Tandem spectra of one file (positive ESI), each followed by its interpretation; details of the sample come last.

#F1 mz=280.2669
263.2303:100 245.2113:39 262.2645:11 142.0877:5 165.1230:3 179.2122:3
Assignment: Best ion formula, uncertain: C18H34NO+. This scan alone may not settle the call. Some main peaks are unassigned, so the spectrum may be mixed. tR 15.6 min.

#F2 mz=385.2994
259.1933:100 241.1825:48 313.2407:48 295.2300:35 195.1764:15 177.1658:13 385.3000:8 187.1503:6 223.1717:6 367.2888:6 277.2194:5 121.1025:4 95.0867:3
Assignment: Best ion formula, uncertain: C22H41O5+. tR 15.6 min.
Peak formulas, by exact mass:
385.3000 C22H41O5+ (precursor)
367.2888 C22H39O4+ loss of H2O
313.2407 C18H33O4+ loss of C4H8O
295.2300 C18H31O3+ loss of C4H10O2
259.1933 C14H27O4+
241.1825 C14H25O3+
223.1717 C14H23O2+
195.1764 C13H23O+
187.1503 C14H19+
177.1658 C13H21+
121.1025 C9H13+
Structure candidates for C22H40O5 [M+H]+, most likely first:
O=C1CCCCCCCCCCCCC(=O)OCCCCOCCCCO1 (in silico): 0.13
not listed: 0.87

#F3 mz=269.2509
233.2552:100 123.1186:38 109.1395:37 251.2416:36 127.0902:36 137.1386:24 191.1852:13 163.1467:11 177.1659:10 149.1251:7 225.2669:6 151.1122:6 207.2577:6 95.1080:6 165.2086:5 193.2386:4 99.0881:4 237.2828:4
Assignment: Best ion formula, uncertain: C17H33O2+. This scan alone may not settle the call. Some main peaks are unassigned, so the spectrum may be mixed. tR 15.7 min.

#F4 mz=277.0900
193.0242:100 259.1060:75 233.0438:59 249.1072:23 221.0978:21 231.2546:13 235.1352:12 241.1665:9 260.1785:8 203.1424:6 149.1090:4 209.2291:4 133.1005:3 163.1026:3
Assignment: Best ion formula, uncertain: C18H13O3+. This scan alone may not settle the call. Some main peaks are unassigned, so the spectrum may be mixed. tR 15.8 min.

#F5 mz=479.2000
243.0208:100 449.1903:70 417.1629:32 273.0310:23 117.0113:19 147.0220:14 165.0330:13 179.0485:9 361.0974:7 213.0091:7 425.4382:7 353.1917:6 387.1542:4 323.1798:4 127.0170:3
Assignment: Best ion formula, uncertain: C21H37O8P2+. tR 15.9 min.
Peak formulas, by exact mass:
449.1903 C20H35O7P2+ loss of CH2O
417.1629 C19H31O6P2+ loss of C2H6O2
387.1542 C18H29O5P2+ loss of C3H8O3
361.0974 C15H23O6P2+
353.1917 C19H30O4P+
323.1798 C18H28O3P+
273.0310 C7H15O7P2+
213.0091 C5H11O5P2+
179.0485 C6H12O4P+
165.0330 C5H10O4P+
147.0220 C5H8O3P+

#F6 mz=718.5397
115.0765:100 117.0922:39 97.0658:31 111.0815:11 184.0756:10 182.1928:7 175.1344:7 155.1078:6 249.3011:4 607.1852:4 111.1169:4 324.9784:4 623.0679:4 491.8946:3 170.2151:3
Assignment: Candidate ion formulas, none certain: C39H77NO8P+ (score 0.20, explains 78%). tR 16.0 min.

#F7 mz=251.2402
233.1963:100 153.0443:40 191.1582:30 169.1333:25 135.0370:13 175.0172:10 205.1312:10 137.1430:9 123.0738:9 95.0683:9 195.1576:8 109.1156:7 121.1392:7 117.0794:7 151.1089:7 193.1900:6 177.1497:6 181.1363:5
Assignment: Composition C17H31O+; not identified further. This scan alone may not settle the call. Some main peaks are unassigned, so the spectrum may be mixed. tR 16.0 min.

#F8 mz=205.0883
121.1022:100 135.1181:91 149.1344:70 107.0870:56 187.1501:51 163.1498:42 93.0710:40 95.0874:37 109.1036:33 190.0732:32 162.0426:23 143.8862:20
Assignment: Composition C12H13O3+; not identified further. tR 16.0 min.

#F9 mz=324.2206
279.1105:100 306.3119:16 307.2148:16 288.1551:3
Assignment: Best ion formula, uncertain: C18H30NO4+. This scan alone may not settle the call. Some main peaks are unassigned, so the spectrum may be mixed. tR 16.1 min.

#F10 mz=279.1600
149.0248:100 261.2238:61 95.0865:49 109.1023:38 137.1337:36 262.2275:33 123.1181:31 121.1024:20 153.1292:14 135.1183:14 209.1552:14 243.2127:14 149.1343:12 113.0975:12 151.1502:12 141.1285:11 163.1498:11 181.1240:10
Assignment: Ion C16H23O4+, likely [M+H]+ of C16H22O4; structure open. Class: Benzene and substituted derivatives. tR 16.2 min.
Peak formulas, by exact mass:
209.1552 C13H21O2+ loss of C3H2O2
181.1240 C11H17O2+ loss of C5H6O2
163.1498 C12H19+
153.1292 C10H17O+
151.1502 C11H19+
149.1343 C11H17+
149.0248 C8H5O3+
141.1285 C9H17O+
137.1337 C10H17+
135.1183 C10H15+
123.1181 C9H15+
121.1024 C9H13+
113.0975 C7H13O+
109.1023 C8H13+
95.0865 C7H11+
Structure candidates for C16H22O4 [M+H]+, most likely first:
Dibutyl phthalate, CCCCOC(=O)c1ccccc1C(=O)OCCCC: 0.30
Diisobutyl phthalate, CC(C)COC(=O)c1ccccc1C(=O)OCC(C)C: 0.10
MEHP, CCCCC(CC)COC(=O)c1ccccc1C(=O)O: 0.04
not listed: 0.56

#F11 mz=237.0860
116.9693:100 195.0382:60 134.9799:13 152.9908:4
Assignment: Probably not a sample metabolite as such: calcium adduct ion, CaC8H21O3S+. tR 16.3 min.

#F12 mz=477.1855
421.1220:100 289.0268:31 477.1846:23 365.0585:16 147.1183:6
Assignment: Mass differences fit C4H8 to 421.1220. Candidate ion formulas, none certain: C18H29N4O11+ (score 0.12, explains 100%). tR 16.4 min.

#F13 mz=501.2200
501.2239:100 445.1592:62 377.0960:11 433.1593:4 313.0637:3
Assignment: Mass differences fit C4H8 to 445.1592. Candidate ion formulas, none certain: C31H34O4P+ (score 0.61, explains 100%). The first would be C31H33O4P as [M+H]+. If C31H34O4P+: main product ions: 445.1592 C27H26O4P+, 433.1593 C26H26O4P+, 377.0960 C22H18O4P+, 313.0637 C17H14O4P+. tR 16.5 min.

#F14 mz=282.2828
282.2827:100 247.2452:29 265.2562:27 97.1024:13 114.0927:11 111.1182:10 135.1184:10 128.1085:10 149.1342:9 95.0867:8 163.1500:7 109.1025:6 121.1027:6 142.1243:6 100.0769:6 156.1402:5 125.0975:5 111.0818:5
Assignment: A weak lead: FA 18:1 amide, C18H35NO, [M+H]+. tR 16.5 min.
Peak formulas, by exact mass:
282.2827 C18H36NO+ (precursor)
265.2562 C18H33O+ loss of NH3
247.2452 C18H31+ loss of H2O + NH3
156.1402 C9H18NO+
149.1342 C11H17+
142.1243 C8H16NO+
135.1184 C10H15+
128.1085 C7H14NO+
125.0975 C8H13O+
121.1027 C9H13+
114.0927 C6H12NO+
111.1182 C8H15+
111.0818 C7H11O+
109.1025 C8H13+
100.0769 C5H10NO+
97.1024 C7H13+
95.0867 C7H11+

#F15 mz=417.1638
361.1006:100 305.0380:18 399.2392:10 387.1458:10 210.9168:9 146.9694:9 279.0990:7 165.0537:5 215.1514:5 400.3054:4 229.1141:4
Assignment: Best ion formula, uncertain: C22H27Cl2N4+. tR 16.6 min.
Peak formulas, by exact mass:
361.1006 C18H19Cl2N4+ loss of C4H8
305.0380 C14H11Cl2N4+
279.0990 C19H16Cl+
Structure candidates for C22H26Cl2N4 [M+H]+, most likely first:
CCCCn1cc(C(C)(C)C)nc1-c1cnc(Nc2ccc(Cl)cc2)c(Cl)c1: 0.16
not listed: 0.84

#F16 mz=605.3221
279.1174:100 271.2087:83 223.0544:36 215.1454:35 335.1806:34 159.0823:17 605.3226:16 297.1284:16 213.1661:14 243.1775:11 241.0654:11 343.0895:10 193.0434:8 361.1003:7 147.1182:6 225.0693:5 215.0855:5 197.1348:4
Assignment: Likely Bis (2,4-di-tert-butylphenyl) pentaerythritol diphosphite, CC(C)(C)c1ccc(OP2OCC3(CO2)COP(Oc2ccc(C(C)(C)C)cc2C(C)(C)C)OC3)c(C(C)(C)C)c1 or a close isomer (C33H50O6P2, [M+H]+). Class: Benzene and substituted derivatives. tR 16.6 min.
Peak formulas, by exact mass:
605.3226 C33H51O6P2+ (precursor)
361.1003 C15H23O6P2+
343.0895 C15H21O5P2+
271.2087 C19H27O+
243.1775 C17H23O+
225.0693 C11H14O3P+
215.1454 C15H19O+
213.1661 C16H21+
197.1348 C15H17+
159.0823 C11H11O+
147.1182 C11H15+
Structure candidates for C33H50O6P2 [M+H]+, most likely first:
Bis (2,4-di-tert-butylphenyl) pentaerythritol diphosphite, CC(C)(C)c1ccc(OP2OCC3(CO2)COP(Oc2ccc(C(C)(C)C)cc2C(C)(C)C)OC3)c(C(C)(C)C)c1: 0.38
not listed: 0.62

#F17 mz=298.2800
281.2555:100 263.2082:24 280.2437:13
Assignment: Composition C18H36NO2+; not identified further. This scan alone may not settle the call. tR 16.6 min.

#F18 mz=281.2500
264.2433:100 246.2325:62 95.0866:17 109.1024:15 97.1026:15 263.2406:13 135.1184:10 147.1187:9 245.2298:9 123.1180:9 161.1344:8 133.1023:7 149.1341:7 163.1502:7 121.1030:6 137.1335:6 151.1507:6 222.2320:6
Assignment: Composition C18H33O2+; not identified further. tR 16.6 min.

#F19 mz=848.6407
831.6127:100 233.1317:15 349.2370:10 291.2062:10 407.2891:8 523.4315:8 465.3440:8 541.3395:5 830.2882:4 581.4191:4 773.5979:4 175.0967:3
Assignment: Likely CC(O)COC(C)COC(C)COC(C)COC(C)COC(C)COC(C)COC(C)COC(C)COC(C)COC(C)COC(C)COC(C)COC(C)CO (C42H86O15, [M+NH4]+). Class: Organooxygen compounds. This scan alone may not settle the call. tR 16.7 min.
Peak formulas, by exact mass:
831.6127 C42H87O15+ loss of NH3
523.4315 C28H59O8+
349.2370 C21H33O4+
Structure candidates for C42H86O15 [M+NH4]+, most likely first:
CC(O)COC(C)COC(C)COC(C)COC(C)COC(C)COC(C)COC(C)COC(C)COC(C)COC(C)COC(C)COC(C)COC(C)CO: 0.73
not listed: 0.27

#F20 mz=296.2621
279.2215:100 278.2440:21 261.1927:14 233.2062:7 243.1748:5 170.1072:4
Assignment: Best ion formula, uncertain: C18H34NO2+. This scan alone may not settle the call. tR 16.9 min.

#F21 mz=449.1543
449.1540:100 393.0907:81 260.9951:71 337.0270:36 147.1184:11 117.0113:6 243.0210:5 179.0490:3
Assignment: Mass differences fit C4H8 to 393.0907. Candidate ion formulas, none certain: C16H25N4O11+ (score 0.14, explains 94%). tR 16.9 min.

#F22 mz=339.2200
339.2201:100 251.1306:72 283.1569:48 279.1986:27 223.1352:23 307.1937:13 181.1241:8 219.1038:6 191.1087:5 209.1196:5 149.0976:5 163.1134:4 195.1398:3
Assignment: Ion C19H31O5+, likely [M+H]+ of C19H30O5; structure open. tR 17.0 min.
Peak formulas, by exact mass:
339.2201 C19H31O5+ (precursor)
307.1937 C18H27O4+ loss of CH4O
283.1569 C15H23O5+ loss of C4H8
279.1986 C17H27O3+ loss of C2H4O2
251.1306 C14H19O4+ loss of C5H12O
223.1352 C13H19O3+
209.1196 C12H17O3+
195.1398 C12H19O2+
191.1087 C12H15O2+
181.1241 C11H17O2+
163.1134 C11H15O+
149.0976 C10H13O+

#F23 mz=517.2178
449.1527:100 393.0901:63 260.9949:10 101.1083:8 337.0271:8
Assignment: Mass differences fit C5H8 to 449.1527. Fragments with one fitting formula: 101.1083 C5H13N2+. tR 17.1 min.

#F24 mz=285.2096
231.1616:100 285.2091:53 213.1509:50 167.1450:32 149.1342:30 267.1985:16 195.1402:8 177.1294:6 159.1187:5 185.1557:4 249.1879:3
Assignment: Ion C16H29O4+, likely [M+H]+ of C16H28O4; structure open. tR 17.1 min.
Peak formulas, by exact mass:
285.2091 C16H29O4+ (precursor)
267.1985 C16H27O3+ loss of H2O
231.1616 C12H23O4+ loss of C4H6
213.1509 C12H21O3+ loss of C4H8O
195.1402 C12H19O2+ loss of C4H10O2
185.1557 C11H21O2+
167.1450 C11H19O+
149.1342 C11H17+
Structure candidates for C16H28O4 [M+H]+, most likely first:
1,6-dioxacyclooctadecane-7,18-dione, O=C1CCCCCCCCCCC(=O)OCCCCO1: 0.17
3-methyl-1,5-dioxacycloheptadecane-6,17-dione, CC1COC(=O)CCCCCCCCCCC(=O)OC1: 0.16
not listed: 0.67

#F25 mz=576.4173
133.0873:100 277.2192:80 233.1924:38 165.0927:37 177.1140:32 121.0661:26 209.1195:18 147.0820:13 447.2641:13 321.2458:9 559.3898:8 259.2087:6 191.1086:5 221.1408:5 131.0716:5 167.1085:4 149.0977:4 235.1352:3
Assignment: Tentatively Anapoe-X-114, CC(C)(C)CC(C)(C)c1ccc(OCCOCCOCCOCCOCCOCCOCCOCCO)cc1 (C30H54O9, [M+NH4]+). Class: Benzene and substituted derivatives. tR 17.1 min.
Peak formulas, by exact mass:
559.3898 C30H55O9+ loss of NH3
447.2641 C22H39O9+
277.2192 C18H29O2+
259.2087 C18H27O+
233.1924 C16H25O+
221.1408 C10H21O5+
209.1195 C12H17O3+
191.1086 C12H15O2+
177.1140 C8H17O4+
167.1085 C10H15O2+
165.0927 C10H13O2+
147.0820 C10H11O+
133.0873 C6H13O3+
131.0716 C6H11O3+
121.0661 C8H9O+
Structure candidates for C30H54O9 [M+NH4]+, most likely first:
Anapoe-X-114, CC(C)(C)CC(C)(C)c1ccc(OCCOCCOCCOCCOCCOCCOCCOCCO)cc1: 0.61
not listed: 0.39

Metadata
Source: Mus musculus
MS platform: LTQ Orbitrap Velos
Preparation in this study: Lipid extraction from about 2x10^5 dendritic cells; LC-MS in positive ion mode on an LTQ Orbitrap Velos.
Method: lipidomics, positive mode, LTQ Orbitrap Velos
Treatment: West Nile virus wild type (WNV-NY)
Time: 12 h
Material: dendritic cells
Title: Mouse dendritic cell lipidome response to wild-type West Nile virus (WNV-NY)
